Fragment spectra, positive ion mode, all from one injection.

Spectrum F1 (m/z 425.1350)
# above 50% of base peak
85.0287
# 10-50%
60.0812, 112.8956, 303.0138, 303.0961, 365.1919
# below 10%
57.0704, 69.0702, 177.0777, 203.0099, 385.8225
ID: Tentatively Cc1ccc(C2OC3COC(c4ccc(C)cc4)OC3C(C(O)CO)O2)cc1 (C22H26O6, [M+K]+). Another ion of the same compound would help confirm this. Estimated probability 0.53. Eluted at 7.0 min. Energy setting: 40.
Peak formulas, by exact mass: m/z 203.0099 C9H8KO3+; m/z 85.0287 C4H5O2+; m/z 69.0702 C5H9+; m/z 57.0704 C4H9+

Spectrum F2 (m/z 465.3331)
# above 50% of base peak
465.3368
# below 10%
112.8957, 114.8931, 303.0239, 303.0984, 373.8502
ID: The ion is C26H50KO4+. Another ion of the same compound would help confirm this. Eluted at 7.0 min. Energy setting: 40.

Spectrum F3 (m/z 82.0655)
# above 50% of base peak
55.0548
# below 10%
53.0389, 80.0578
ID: Ion formula probably C5H8N+. Estimated probability 0.64. Eluted at 7.0 min. Energy setting: 40.
Peak formulas, by exact mass: m/z 55.0548 C4H7+ (loss of HCN); m/z 53.0389 C4H5+ (loss of CH3N)

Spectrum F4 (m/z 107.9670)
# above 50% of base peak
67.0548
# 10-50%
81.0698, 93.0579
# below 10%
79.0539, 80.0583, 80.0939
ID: No formula scored well. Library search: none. Eluted at 7.0 min. Energy setting: 40.

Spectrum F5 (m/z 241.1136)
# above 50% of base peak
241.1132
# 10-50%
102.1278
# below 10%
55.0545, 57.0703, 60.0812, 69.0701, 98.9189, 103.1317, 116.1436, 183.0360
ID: Fragments with one fitting formula: 60.0812 C3H10N+. No formula scored well. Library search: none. Eluted at 7.0 min. Energy setting: 40.

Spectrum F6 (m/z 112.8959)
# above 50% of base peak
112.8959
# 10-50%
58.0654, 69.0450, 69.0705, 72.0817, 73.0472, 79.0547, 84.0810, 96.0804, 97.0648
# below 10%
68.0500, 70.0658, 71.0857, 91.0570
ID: No formula scored well. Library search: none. Eluted at 7.0 min. Energy setting: 40.

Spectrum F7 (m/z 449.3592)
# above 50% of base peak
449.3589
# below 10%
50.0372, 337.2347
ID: Ion C26H50NaO4+, likely [M+Na]+ of C26H50O4; structure open. Likely class: Fatty Acyls. Estimated probability 0.78. Eluted at 7.0 min. Energy setting: 40.
Ranked candidates for C26H50O4 [M+Na]+: 16% bis (2ethylhexyl) sebacate, CCCCC(CC)COC(=O)CCCCCCCCC(=O)OCC(CC)CCCC; 12% Dioctyl sebacate, CCCCCCCCOC(=O)CCCCCCCCC(=O)OCCCCCCCC; 7% bis(6-methylheptyl) decanedioate, CC(C)CCCCCOC(=O)CCCCCCCCC(=O)OCCCCCC(C)C; 65% none of these
Peak formulas, by exact mass: m/z 449.3589 precursor; m/z 337.2347 C18H34NaO4+

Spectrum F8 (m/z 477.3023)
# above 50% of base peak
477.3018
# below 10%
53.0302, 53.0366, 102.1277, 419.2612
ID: The ion is C22H46NaO9+. Another ion of the same compound would help confirm this. Eluted at 7.0 min. Energy setting: 40.

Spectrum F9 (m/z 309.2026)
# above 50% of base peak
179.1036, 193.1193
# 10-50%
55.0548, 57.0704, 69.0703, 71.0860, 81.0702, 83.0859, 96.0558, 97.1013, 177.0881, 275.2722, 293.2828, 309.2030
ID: Ion formula probably C16H30NaO4+. This spectrum alone may not be enough to confirm it. Estimated probability 0.65. Eluted at 7.0 min. Energy setting: 40.
Peak formulas, by exact mass: m/z 309.2030 precursor; m/z 193.1193 C10H18NaO2+; m/z 179.1036 C9H16NaO2+; m/z 177.0881 C9H14NaO2+; m/z 97.1013 C7H13+; m/z 83.0859 C6H11+; m/z 81.0702 C6H9+; m/z 71.0860 C5H11+; m/z 69.0703 C5H9+; m/z 57.0704 C4H9+; m/z 55.0548 C4H7+

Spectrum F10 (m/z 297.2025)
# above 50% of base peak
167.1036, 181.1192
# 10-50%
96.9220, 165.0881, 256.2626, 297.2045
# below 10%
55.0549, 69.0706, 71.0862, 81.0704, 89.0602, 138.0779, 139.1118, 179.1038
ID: Fragments with one fitting formula: 138.0779 C5H8N5+, 89.0602 C4H9O2+, 81.0704 C6H9+, 71.0862 C5H11+. Formula candidates: C13H25N6O2+ (score 0.31, explains 66%). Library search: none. Eluted at 7.0 min. Energy setting: 40.

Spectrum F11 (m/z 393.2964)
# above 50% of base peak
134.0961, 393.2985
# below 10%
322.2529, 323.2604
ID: The ion is C22H42NaO4+. A better scan would help confirm this. Eluted at 7.0 min. Energy setting: 40.

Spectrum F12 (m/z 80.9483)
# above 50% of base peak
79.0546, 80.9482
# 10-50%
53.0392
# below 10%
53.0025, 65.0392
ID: No formula scored well. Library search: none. Eluted at 7.0 min. Energy setting: 40.

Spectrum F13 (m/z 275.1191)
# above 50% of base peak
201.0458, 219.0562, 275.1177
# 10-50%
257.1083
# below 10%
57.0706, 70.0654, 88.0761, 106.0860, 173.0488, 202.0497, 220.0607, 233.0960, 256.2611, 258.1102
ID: Neutral losses: H2O to 257.1083, C4H8 to 219.0562. Fragments with one fitting formula: 106.0860 C4H12NO2+, 88.0761 C4H10NO+, 70.0654 C4H8N+. No formula scored well. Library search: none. Eluted at 7.0 min. Energy setting: 40.

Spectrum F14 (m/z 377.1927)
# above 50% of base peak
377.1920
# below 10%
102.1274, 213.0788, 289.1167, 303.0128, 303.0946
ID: The ion is C16H34KO7+. Another ion of the same compound would help confirm this. Eluted at 7.0 min. Energy setting: 40.

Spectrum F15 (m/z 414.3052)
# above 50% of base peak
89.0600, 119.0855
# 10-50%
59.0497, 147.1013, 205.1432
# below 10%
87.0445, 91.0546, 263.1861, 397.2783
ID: Ion C19H44NO8+, likely [M+NH4]+ of C19H40O8; structure open. Estimated probability 0.77. Eluted at 7.0 min. Energy setting: 40.
Peak formulas, by exact mass: m/z 205.1432 C10H21O4+; m/z 147.1013 C7H15O3+; m/z 119.0855 C9H11+; m/z 91.0546 C7H7+; m/z 89.0600 C4H9O2+; m/z 87.0445 C4H7O2+; m/z 59.0497 C3H7O+

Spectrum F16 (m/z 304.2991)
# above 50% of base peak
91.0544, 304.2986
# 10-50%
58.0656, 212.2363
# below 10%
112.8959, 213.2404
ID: [M]+ of C21H38N; a weak lead is Benzododecinium, CCCCCCCCCCCC[N+](C)(C)Cc1ccccc1 or something close to it. This spectrum alone may not be enough to confirm it. Estimated probability 0.60. The spectrum may be mixed. Eluted at 7.0 min. Energy setting: 40.
Ranked candidates for C21H38N [M]+: 60% Benzododecinium, CCCCCCCCCCCC[N+](C)(C)Cc1ccccc1; 40% none of these
Peak formulas, by exact mass: m/z 304.2986 precursor; m/z 91.0544 C7H7+; m/z 58.0656 C3H8N+

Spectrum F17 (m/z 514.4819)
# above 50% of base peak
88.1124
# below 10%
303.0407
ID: Ion formula probably C31H64NO4+. A better scan would help confirm this. Estimated probability 0.75. Eluted at 7.0 min. Energy setting: 40.
Peak formulas, by exact mass: m/z 88.1124 C5H14N+

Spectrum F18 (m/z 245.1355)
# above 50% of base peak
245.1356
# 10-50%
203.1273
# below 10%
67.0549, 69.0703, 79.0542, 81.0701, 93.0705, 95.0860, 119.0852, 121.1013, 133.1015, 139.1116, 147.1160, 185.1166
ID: Fragments with one fitting formula: 133.1015 C10H13+, 121.1013 C9H13+, 119.0852 C9H11+, 95.0860 C7H11+, 93.0705 C7H9+, 81.0701 C6H9+, 79.0542 C6H7+, 69.0703 C5H9+. Formula candidates: C10H22NaO5+ (score 0.24, explains 79%). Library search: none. Eluted at 7.0 min. Energy setting: 40.

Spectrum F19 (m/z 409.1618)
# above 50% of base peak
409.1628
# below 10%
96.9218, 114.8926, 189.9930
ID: Ion formula probably C22H26NaO6+. Another ion of the same compound would help confirm this. Eluted at 7.0 min. Energy setting: 40.

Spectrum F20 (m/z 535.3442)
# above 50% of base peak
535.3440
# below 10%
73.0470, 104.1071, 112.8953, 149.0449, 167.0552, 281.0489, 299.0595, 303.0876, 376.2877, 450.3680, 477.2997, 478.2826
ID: Fragments with one fitting formula: 149.0449 C5H9O5+, 104.1071 C5H14NO+. Often a marker: 104.1071 (choline); isomers are possible. No formula scored well. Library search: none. Eluted at 7.0 min. Energy setting: 40.

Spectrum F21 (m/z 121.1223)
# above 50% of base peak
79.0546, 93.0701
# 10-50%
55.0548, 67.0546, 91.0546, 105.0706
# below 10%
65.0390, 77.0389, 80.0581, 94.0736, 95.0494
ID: No formula scored well. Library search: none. The spectrum may be mixed. Eluted at 7.0 min. Energy setting: 40.

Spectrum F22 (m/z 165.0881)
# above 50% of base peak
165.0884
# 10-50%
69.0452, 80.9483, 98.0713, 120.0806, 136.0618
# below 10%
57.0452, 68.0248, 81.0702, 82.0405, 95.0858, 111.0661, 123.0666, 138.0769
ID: Ion formula probably C6H9N6+. This spectrum alone may not be enough to confirm it. Estimated probability 0.83. Eluted at 7.0 min. Energy setting: 40.
Peak formulas, by exact mass: m/z 165.0884 precursor; m/z 138.0769 C5H8N5+ (loss of HCN); m/z 136.0618 C5H6N5+ (loss of CH3N); m/z 123.0666 C5H7N4+ (loss of CH2N2); m/z 111.0661 C4H7N4+ (loss of C2H2N2); m/z 98.0713 C4H8N3+ (loss of C2HN3); m/z 82.0405 C3H4N3+ (loss of C3H5N3); m/z 69.0452 C3H5N2+ (loss of C3H4N4); m/z 57.0452 C2H5N2+

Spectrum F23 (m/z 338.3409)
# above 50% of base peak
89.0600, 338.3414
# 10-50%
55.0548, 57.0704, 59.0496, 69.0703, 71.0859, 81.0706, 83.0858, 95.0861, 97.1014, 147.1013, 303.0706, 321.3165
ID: The ion is C22H44NO+. Estimated probability 0.94. Eluted at 7.0 min. Energy setting: 40.
Peak formulas, by exact mass: m/z 338.3414 precursor; m/z 321.3165 C22H41O+ (loss of NH3); m/z 97.1014 C7H13+; m/z 95.0861 C7H11+; m/z 83.0858 C6H11+; m/z 81.0706 C6H9+; m/z 71.0859 C5H11+; m/z 69.0703 C5H9+; m/z 59.0496 C3H7O+; m/z 57.0704 C4H9+; m/z 55.0548 C4H7+

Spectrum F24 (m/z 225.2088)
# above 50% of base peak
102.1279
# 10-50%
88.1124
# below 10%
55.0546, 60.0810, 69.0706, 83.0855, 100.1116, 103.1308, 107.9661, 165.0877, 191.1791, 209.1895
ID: Fragments with one fitting formula: 102.1279 C6H16N+, 88.1124 C5H14N+, 60.0810 C3H10N+. No formula scored well. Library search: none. Eluted at 7.0 min. Energy setting: 40.

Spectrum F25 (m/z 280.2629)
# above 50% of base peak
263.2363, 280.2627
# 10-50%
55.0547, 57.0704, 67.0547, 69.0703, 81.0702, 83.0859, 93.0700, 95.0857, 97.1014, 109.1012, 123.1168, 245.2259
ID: A weak lead: FA 18:2 amide, C18H33NO, [M+H]+. Estimated probability 0.66. Eluted at 7.0 min. Energy setting: 40.
Peak formulas, by exact mass: m/z 280.2627 precursor; m/z 263.2363 C18H31O+ (loss of NH3); m/z 245.2259 C18H29+ (loss of H2O + NH3); m/z 123.1168 C9H15+; m/z 109.1012 C8H13+; m/z 97.1014 C7H13+; m/z 95.0857 C7H11+; m/z 93.0700 C7H9+; m/z 83.0859 C6H11+; m/z 81.0702 C6H9+; m/z 69.0703 C5H9+; m/z 67.0547 C5H7+; m/z 57.0704 C4H9+; m/z 55.0547 C4H7+

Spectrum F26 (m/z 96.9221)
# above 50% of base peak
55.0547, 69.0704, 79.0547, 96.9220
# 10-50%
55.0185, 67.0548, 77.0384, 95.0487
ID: No formula scored well. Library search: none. Eluted at 7.0 min. Energy setting: 40.

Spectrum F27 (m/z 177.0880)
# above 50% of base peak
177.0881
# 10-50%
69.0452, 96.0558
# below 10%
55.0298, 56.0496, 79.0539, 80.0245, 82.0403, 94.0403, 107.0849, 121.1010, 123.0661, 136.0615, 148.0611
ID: Ion C7H9N6+, likely [M+H]+ of C7H8N6; structure open. Estimated probability 0.79. Eluted at 7.0 min. Energy setting: 40.
Peak formulas, by exact mass: m/z 177.0881 precursor; m/z 148.0611 C6H6N5+ (loss of CH3N); m/z 136.0615 C5H6N5+ (loss of C2H3N); m/z 123.0661 C5H7N4+ (loss of C2H2N2); m/z 96.0558 C4H6N3+ (loss of C3H3N3); m/z 94.0403 C4H4N3+ (loss of C3H5N3); m/z 82.0403 C3H4N3+ (loss of C4H5N3); m/z 80.0245 C3H2N3+ (loss of C4H7N3); m/z 69.0452 C3H5N2+; m/z 56.0496 C3H6N+; m/z 55.0298 C2H3N2+

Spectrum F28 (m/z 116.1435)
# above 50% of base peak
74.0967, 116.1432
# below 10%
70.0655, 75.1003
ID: Ion C7H18N+, likely [M+H]+ of C7H17N; structure open. Estimated probability 0.89. Eluted at 7.0 min. Energy setting: 40.
Ranked candidates for C7H17N [M+H]+: 17% Butylisopropylamine, CCCCNC(C)C; 3% methanidyl(dipropyl)azanium, [CH2-][NH+](CCC)CCC; 80% none of these
Peak formulas, by exact mass: m/z 116.1432 precursor; m/z 74.0967 C4H12N+ (loss of C3H6)

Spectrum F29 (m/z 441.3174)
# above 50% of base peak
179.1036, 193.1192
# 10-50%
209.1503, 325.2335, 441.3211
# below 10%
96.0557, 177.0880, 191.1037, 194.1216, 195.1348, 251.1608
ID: Fragments with one fitting formula: 96.0557 C4H6N3+. Formula candidates: C21H41N6O4+ (score 0.12, explains 80%). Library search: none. Eluted at 7.0 min. Energy setting: 40.

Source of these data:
Organism or sample type: Homo sapiens
Instrument: Thermo Orbitrap Exploris 120
Method: positive ion mode, C18
Material: whole blood
Sample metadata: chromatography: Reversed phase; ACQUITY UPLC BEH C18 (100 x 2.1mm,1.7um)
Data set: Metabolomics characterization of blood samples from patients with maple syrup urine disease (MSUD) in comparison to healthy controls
